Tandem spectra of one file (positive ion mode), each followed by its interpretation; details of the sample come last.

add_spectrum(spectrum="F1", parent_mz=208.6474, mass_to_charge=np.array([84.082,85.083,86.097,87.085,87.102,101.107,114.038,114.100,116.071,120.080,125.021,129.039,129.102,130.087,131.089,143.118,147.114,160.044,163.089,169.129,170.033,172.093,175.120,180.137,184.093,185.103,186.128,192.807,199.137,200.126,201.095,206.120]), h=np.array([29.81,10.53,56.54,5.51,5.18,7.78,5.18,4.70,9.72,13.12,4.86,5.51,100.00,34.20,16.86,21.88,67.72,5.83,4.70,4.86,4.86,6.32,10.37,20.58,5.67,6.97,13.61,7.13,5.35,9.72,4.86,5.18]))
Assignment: No confident formula. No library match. It comes off at 113 s.

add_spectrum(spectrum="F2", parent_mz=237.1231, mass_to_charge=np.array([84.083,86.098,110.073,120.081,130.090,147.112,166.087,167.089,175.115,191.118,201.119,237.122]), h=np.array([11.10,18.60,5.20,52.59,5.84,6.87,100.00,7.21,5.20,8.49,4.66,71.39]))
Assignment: Ion C12H17N2O3+, likely [M+H]+ of C12H16N2O3; structure open. This scan alone may not settle the call. It comes off at 115 s.
Assigned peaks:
- m/z 237.122 C12H17N2O3+ precursor
- m/z 191.118 C11H15N2O+ loss of CH2O2
- m/z 166.087 C9H12NO2+ loss of C3H5NO
- m/z 120.081 C8H10N+ loss of C4H7NO3
- m/z 86.098 C5H12N+ loss of C7H5NO3

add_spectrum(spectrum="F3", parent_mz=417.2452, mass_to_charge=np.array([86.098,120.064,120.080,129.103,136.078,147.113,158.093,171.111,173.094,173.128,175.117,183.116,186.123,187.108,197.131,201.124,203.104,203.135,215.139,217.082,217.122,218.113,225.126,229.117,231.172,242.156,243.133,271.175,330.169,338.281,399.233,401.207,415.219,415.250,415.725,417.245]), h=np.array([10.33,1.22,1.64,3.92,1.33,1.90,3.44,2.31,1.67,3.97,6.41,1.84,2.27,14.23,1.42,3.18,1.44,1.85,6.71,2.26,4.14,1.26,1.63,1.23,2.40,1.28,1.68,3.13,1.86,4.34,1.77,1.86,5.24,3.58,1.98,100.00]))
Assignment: Ion C17H33N6O6+, likely [M+H]+ of C17H32N6O6; structure open. Likely class: Polypeptides. It comes off at 117 s.
Ranked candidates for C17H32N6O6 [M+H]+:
- glutamylleucylarginine, CC(C)CC(NC(=O)C(N)CCC(=O)O)C(=O)NC(CCCN=C(N)N)C(=O)O: 8%
- CC(C)CC(NC(=O)CCC(N)C(=O)O)C(=O)NC(CCCN=C(N)N)C(=O)O: 4%
- CC(=O)OCC(N)C(=O)NC(CC(C)C)C(=O)NC(CCCN=C(N)N)C(=O)O (in silico): 3%
- not listed: 85%
Assigned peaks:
- m/z 417.245 C17H33N6O6+ precursor
- m/z 330.169 C17H22N4O3+•
- m/z 225.126 C14H15N3+•
- m/z 218.113 C8H16N3O4+ loss of C9H17N3O2
- m/z 217.082 C8H13N2O5+
- m/z 215.139 C10H19N2O3+
- m/z 201.124 C9H17N2O3+
- m/z 187.108 C8H15N2O3+
- m/z 186.123 C8H16N3O2+
- m/z 173.128 C8H17N2O2+
- m/z 173.094 C10H11N3+•
- m/z 158.093 C6H12N3O2+
- m/z 147.113 C6H15N2O2+
- m/z 129.103 C6H13N2O+
- m/z 120.080 C8H10N+

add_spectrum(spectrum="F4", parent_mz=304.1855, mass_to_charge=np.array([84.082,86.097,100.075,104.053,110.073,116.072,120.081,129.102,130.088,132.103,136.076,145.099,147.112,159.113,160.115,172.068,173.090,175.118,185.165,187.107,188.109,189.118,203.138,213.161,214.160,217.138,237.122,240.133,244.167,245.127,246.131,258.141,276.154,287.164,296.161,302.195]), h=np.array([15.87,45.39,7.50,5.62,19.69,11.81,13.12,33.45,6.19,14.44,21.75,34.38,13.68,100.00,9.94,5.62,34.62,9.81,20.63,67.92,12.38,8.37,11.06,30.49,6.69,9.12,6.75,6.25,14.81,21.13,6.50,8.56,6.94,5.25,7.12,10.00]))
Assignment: Ion C13H26N3O5+, likely [M+H]+ of C13H25N3O5; structure open. It comes off at 117 s.
Assigned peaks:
- m/z 240.133 C11H18N3O3+ loss of C2H8O2
- m/z 213.161 C11H21N2O2+ loss of C2H5NO3
- m/z 187.107 C8H15N2O3+ loss of C5H11NO2
- m/z 185.165 C10H21N2O+ loss of C3H5NO4
- m/z 159.113 C7H15N2O2+ loss of C6H11NO3
- m/z 147.112 C6H15N2O2+ loss of C7H11NO3
- m/z 136.076 C8H10NO+ loss of C5H16N2O4
- m/z 132.103 C6H14NO2+ loss of C7H12N2O3
- m/z 129.102 C6H13N2O+ loss of C7H13NO4
- m/z 120.081 C8H10N+ loss of C5H16N2O5
- m/z 100.075 C5H10NO+
- m/z 86.097 C5H12N+

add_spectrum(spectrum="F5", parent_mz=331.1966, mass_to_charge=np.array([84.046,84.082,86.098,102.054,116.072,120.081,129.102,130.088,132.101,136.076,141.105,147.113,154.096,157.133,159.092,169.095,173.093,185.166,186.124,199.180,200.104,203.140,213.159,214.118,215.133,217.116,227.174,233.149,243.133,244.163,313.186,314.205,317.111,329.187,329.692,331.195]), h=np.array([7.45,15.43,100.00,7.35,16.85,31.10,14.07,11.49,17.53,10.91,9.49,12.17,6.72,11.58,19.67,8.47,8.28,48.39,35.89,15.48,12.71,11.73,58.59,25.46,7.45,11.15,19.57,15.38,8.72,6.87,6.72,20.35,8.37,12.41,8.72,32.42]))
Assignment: Ion C14H27N4O5+, likely [M+H]+ of C14H26N4O5; structure open. It comes off at 117 s.
Assigned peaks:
- m/z 331.195 C14H27N4O5+ precursor
- m/z 233.149 C10H21N2O4+ loss of C4H6N2O
- m/z 213.159 C11H21N2O2+ loss of C3H6N2O3
- m/z 203.140 C9H19N2O3+ loss of C5H8N2O2
- m/z 200.104 C8H14N3O3+ loss of C6H13NO2
- m/z 199.180 C11H23N2O+ loss of C3H4N2O4
- m/z 186.124 C8H16N3O2+ loss of C6H11NO3
- m/z 185.166 C10H21N2O+ loss of C4H6N2O4
- m/z 159.092 C10H11N2+ loss of C4H16N2O5
- m/z 147.113 C6H15N2O2+ loss of C8H12N2O3
- m/z 136.076 C8H10NO+ loss of C6H17N3O4
- m/z 132.101 C6H14NO2+ loss of C8H13N3O3
- m/z 129.102 C6H13N2O+
- m/z 120.081 C8H10N+
- m/z 116.072 C5H10NO2+
- m/z 102.054 C4H8NO2+

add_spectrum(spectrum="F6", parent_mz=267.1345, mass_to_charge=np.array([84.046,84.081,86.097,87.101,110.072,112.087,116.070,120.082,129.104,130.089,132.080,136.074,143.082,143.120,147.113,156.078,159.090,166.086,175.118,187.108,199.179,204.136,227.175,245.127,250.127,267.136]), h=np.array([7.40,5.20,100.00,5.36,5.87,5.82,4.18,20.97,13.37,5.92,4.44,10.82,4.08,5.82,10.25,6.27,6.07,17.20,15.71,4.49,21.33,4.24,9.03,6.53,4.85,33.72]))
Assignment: [M+H]+ of C13H18N2O4; a weak lead is H-Thr-Phe-OH, CC(O)C(N)C(=O)NC(Cc1ccccc1)C(=O)O or something close to it. Likely class: Carboxylic acids and derivatives. This scan alone may not settle the call. It comes off at 118 s.
Ranked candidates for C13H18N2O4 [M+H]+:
- H-Thr-Phe-OH, CC(O)C(N)C(=O)NC(Cc1ccccc1)C(=O)O: 32%
- COCC(N)C(=O)NC(Cc1ccccc1)C(=O)O: 3%
- not listed: 65%
Assigned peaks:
- m/z 267.136 C13H19N2O4+ precursor
- m/z 187.108 C8H15N2O3+ loss of C5H4O
- m/z 166.086 C9H12NO2+ loss of C4H7NO2
- m/z 147.113 C6H15N2O2+ loss of C7H4O2
- m/z 143.082 C6H11N2O2+ loss of C7H8O2
- m/z 132.080 C9H10N+ loss of C4H9NO4
- m/z 120.082 C8H10N+ loss of C5H9NO4
- m/z 86.097 C5H12N+ loss of C8H7NO4
- m/z 84.081 C5H10N+ loss of C8H9NO4

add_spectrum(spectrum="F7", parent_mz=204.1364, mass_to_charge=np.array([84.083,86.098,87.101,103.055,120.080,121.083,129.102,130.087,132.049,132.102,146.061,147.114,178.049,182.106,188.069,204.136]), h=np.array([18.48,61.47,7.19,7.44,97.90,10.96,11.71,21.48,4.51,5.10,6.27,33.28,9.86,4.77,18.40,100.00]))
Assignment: Low-mass fragments fit 120.080 C8H10N+. No confident formula. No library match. It comes off at 120 s.

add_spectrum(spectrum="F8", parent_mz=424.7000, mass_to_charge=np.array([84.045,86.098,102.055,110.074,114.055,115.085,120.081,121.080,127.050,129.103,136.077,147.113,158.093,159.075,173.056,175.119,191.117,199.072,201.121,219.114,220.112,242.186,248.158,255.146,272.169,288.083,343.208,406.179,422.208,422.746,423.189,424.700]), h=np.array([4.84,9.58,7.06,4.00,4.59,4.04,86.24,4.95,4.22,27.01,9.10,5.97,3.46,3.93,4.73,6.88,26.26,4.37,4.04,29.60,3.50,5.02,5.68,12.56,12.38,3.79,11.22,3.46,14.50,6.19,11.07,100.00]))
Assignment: Low-mass fragments fit 173.056 C6H9N2O4+, 147.113 C6H15N2O2+, 129.103 C6H13N2O+, 120.081 C8H10N+, 114.055 C5H8NO2+, 102.055 C4H8NO2+, 84.045 C4H6NO+. No confident formula. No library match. It comes off at 120 s.

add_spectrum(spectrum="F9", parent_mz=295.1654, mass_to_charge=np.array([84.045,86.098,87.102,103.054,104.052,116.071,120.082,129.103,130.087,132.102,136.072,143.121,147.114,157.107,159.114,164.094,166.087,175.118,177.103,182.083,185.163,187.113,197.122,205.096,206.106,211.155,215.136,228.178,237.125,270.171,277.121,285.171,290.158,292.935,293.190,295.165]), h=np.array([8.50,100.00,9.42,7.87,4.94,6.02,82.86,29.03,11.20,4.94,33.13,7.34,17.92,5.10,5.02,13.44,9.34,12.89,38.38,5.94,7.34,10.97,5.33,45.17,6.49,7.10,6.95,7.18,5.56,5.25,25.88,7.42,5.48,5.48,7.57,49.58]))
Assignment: Ion C15H23N2O4+, likely [M+H]+ of C15H22N2O4; structure open. It comes off at 120 s.

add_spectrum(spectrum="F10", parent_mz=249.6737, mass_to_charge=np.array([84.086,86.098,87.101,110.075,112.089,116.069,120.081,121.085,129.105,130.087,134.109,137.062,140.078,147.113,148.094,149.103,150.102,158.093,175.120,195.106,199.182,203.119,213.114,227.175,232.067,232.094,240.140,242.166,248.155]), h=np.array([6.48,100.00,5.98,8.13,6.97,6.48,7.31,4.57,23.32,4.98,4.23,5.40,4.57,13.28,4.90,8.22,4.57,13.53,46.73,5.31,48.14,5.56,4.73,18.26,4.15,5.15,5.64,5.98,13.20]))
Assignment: No confident formula. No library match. It comes off at 121 s.

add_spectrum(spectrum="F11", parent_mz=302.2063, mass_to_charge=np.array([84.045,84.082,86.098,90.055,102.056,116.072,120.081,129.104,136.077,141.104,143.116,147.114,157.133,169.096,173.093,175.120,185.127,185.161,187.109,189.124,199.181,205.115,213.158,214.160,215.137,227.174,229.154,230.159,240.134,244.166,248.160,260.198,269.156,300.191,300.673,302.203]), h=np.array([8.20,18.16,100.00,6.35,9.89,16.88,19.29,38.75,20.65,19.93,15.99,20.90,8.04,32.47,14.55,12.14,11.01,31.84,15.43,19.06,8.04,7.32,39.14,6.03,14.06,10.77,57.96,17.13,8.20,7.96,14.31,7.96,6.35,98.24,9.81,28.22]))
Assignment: Tentative composition C14H28N3O4+. This scan alone may not settle the call. It comes off at 121 s.

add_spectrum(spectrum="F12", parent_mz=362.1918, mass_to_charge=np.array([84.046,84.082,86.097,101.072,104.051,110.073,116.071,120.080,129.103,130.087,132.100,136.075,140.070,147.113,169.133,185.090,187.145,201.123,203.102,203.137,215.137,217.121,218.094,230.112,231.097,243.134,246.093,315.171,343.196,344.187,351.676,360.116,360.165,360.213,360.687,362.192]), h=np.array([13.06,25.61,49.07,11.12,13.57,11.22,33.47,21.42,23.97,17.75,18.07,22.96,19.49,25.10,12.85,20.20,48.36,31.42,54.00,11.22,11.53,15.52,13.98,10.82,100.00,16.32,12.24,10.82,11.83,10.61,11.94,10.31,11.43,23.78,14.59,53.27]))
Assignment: Ion C15H28N3O7+, likely [M+H]+ of C15H27N3O7; structure open. This scan alone may not settle the call. It comes off at 121 s.
Ranked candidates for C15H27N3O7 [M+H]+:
- Glu-Thr-Ile, CCC(C)C(NC(=O)C(NC(=O)C(N)CCC(=O)O)C(C)O)C(=O)O: 7%
- Thr-Glu-Ile, CCC(C)C(NC(=O)C(CCC(=O)O)NC(=O)C(N)C(C)O)C(=O)O: 4%
- not listed: 89%
Assigned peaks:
- m/z 362.192 C15H28N3O7+ precursor
- m/z 243.134 C11H19N2O4+ loss of C4H9NO3
- m/z 231.097 C9H15N2O5+ loss of C6H13NO2
- m/z 218.094 C13H14O3+•
- m/z 217.121 C12H15N3O+•
- m/z 203.102 C8H15N2O4+ loss of C7H13NO3
- m/z 201.123 C9H17N2O3+ loss of C6H11NO4
- m/z 187.145 C9H19N2O2+ loss of C6H9NO5
- m/z 169.133 C9H17N2O+ loss of C6H11NO6
- m/z 147.113 C6H15N2O2+
- m/z 140.070 C7H10NO2+
- m/z 136.075 C8H10NO+
- m/z 130.087 C6H12NO2+
- m/z 129.103 C6H13N2O+
- m/z 116.071 C5H10NO2+
- m/z 101.072 C4H9N2O+
- m/z 86.097 C5H12N+
- m/z 84.082 C5H10N+

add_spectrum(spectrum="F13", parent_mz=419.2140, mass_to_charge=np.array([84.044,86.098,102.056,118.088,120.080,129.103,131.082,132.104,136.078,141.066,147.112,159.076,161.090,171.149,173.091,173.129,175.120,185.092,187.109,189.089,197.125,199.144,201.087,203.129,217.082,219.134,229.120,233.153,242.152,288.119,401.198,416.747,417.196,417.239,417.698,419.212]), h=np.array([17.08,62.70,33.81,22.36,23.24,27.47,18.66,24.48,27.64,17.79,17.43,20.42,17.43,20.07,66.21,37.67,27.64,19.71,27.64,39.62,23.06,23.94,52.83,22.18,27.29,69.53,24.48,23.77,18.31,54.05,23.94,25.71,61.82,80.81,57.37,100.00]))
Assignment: Tentative composition C17H31N4O8+. This scan alone may not settle the call. It comes off at 122 s.

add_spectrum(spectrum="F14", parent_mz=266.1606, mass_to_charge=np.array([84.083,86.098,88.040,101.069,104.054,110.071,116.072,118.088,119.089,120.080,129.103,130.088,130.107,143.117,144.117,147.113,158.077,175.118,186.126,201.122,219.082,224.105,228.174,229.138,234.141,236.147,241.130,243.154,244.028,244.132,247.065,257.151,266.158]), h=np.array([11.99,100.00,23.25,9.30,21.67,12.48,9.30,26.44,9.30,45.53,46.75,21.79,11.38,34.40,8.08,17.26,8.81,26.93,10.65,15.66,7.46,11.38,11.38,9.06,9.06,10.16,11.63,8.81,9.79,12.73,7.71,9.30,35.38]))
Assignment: Neutral losses: C6H12O6 to 86.098. Low-mass fragments fit 147.113 C6H15N2O2+, 129.103 C6H13N2O+, 120.080 C8H10N+, 110.071 C5H8N3+. No confident formula. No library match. It comes off at 122 s.

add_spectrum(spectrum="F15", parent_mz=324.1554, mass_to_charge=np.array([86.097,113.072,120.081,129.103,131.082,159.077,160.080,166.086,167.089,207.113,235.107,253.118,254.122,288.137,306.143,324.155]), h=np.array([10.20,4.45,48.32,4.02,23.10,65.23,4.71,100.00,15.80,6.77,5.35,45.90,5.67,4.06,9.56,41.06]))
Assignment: Likely Ala-Ser-Phe, CC(N)C(=O)NC(CO)C(=O)NC(Cc1ccccc1)C(=O)O or a close isomer (C15H21N3O5, [M+H]+). It comes off at 123 s.
Ranked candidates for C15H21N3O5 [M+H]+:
- Ala-Ser-Phe, CC(N)C(=O)NC(CO)C(=O)NC(Cc1ccccc1)C(=O)O: 74%
- not listed: 26%
Assigned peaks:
- m/z 324.155 C15H22N3O5+ precursor
- m/z 253.118 C12H17N2O4+ loss of C3H5NO
- m/z 235.107 C12H15N2O3+ loss of C3H7NO2
- m/z 207.113 C11H15N2O2+ loss of C4H7NO3
- m/z 166.086 C9H12NO2+ loss of C6H10N2O3
- m/z 159.077 C6H11N2O3+ loss of C9H11NO2
- m/z 131.082 C5H11N2O2+ loss of C10H11NO3
- m/z 129.103 C6H13N2O+ loss of C9H9NO4
- m/z 120.081 C8H10N+
- m/z 113.072 C5H9N2O+
- m/z 86.097 C5H12N+

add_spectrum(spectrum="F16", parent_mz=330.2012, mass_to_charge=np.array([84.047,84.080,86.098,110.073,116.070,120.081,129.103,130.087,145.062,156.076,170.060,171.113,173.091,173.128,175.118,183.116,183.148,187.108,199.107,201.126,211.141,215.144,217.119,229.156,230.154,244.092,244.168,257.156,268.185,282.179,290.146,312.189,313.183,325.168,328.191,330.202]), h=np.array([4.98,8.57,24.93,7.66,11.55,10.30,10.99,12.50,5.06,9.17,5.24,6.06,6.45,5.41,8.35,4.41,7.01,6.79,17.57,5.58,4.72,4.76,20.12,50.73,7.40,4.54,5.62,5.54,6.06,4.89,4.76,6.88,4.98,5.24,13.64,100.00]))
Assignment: Ion C15H28N3O5+, likely [M+H]+ of C15H27N3O5; structure open. It comes off at 123 s.
Assigned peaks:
- m/z 330.202 C15H28N3O5+ precursor
- m/z 244.092 C9H14N3O5+ loss of C6H14
- m/z 229.156 C11H21N2O3+ loss of C4H7NO2
- m/z 217.119 C9H17N2O4+ loss of C6H11NO
- m/z 201.126 C12H15N3+•
- m/z 187.108 C8H15N2O3+ loss of C7H13NO2
- m/z 173.128 C8H17N2O2+ loss of C7H11NO3
- m/z 173.091 C7H13N2O3+ loss of C8H15NO2
- m/z 171.113 C8H15N2O2+ loss of C7H13NO3
- m/z 170.060 C11H8NO+ loss of C4H20N2O4
- m/z 145.062 C5H9N2O3+ loss of C10H19NO2
- m/z 130.087 C6H12NO2+
- m/z 129.103 C6H13N2O+
- m/z 120.081 C8H10N+
- m/z 116.070 C5H10NO2+
- m/z 84.080 C5H10N+

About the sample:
Organism or sample type: Mus musculus
Acquired on: maXis
Preparation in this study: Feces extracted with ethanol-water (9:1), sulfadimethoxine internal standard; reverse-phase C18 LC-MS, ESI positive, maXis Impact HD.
Time: 11 months
Strain: C57Bl/6
Antibiotics: none
Health: NASH, obesity, HCC
Method: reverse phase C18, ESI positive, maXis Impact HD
Genotype: wild type
Extract: ethanol-water (9:1)
Treatment: high-fat diet
Material: feces
Dataset: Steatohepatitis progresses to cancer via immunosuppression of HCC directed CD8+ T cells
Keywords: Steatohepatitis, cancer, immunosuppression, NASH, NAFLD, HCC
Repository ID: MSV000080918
